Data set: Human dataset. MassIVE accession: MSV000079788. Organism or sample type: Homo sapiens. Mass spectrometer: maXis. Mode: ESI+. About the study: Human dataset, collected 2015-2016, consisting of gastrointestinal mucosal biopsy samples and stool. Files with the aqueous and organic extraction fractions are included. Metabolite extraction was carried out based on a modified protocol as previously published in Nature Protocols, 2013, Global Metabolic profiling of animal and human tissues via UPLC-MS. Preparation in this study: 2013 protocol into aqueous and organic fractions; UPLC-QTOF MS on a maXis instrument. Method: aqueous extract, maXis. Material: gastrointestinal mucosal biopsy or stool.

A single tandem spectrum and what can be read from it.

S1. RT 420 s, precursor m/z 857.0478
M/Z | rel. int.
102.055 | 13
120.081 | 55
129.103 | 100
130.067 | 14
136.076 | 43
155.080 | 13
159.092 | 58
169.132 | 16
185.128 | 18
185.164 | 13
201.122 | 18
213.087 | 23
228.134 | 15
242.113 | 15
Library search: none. No formula scored well. Fragments with one fitting formula: 102.055 C4H8NO2+.
